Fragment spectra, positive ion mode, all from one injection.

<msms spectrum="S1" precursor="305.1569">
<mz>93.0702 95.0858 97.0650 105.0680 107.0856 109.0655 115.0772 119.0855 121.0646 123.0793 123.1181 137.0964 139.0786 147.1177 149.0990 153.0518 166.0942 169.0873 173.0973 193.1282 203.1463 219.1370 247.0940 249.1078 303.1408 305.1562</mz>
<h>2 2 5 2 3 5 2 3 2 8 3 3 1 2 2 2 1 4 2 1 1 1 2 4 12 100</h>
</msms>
Ion formula probably C14H25O7+. The call may need more than this one scan. Confidence 0.60. Retention 674 s.
Peaks: 93.0702: C7H9+; 95.0858: C7H11+; 97.0650: C6H9O+; 107.0856: C8H11+; 109.0655: C7H9O+; 119.0855: C9H11+; 121.0646: C8H9O+; 123.1181: C9H15+; 137.0964: C9H13O+; 147.1177: C11H15+; 169.0873: C9H13O3+; 173.0973: C12H13O+; 305.1562: C14H25O7+ precursor

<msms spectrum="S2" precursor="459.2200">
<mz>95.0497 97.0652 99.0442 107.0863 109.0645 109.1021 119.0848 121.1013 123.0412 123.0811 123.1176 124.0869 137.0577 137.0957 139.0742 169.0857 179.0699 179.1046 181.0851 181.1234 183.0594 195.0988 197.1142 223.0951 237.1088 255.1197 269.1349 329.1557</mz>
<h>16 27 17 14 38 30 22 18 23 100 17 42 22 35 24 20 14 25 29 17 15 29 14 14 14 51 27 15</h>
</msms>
Low-mass fragments fit 123.1176 C9H15+, 109.1021 C8H13+, 107.0863 C8H11+. Ranked ion formulas (unconfirmed): C20H36NaO10+ 0.14. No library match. Retention 680 s.

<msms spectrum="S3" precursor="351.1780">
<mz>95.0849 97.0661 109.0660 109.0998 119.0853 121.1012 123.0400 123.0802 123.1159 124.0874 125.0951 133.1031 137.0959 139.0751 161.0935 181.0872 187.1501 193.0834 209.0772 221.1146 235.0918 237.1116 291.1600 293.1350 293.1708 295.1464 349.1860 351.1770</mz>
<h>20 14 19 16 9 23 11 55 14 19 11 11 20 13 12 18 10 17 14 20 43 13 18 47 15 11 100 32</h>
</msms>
Ion formula probably C17H28NaO6+. This scan alone may not settle the call. Confidence 0.65. Retention 669 s.
Peaks: 95.0849: C7H11+; 97.0661: C6H9O+; 109.0660: C7H9O+; 119.0853: C9H11+; 121.1012: C9H13+; 137.0959: C9H13O+; 139.0751: C8H11O2+; 161.0935: C9H14NaO+; 187.1501: C14H19+; 221.1146: C11H18NaO3+; 235.0918: C11H16NaO4+; 291.1600: C17H23O4+; 293.1350: C14H22NaO5+; 293.1708: C15H26NaO4+; 351.1770: C17H28NaO6+ precursor

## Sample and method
Source: Homo sapiens
Acquired on: maXis
Preparation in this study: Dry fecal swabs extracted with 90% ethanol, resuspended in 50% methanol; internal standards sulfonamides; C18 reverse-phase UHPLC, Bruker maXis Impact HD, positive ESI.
Material: feces (swab extract)
Extract: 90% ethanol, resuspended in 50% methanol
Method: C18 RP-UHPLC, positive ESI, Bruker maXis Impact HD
Title: feeding study
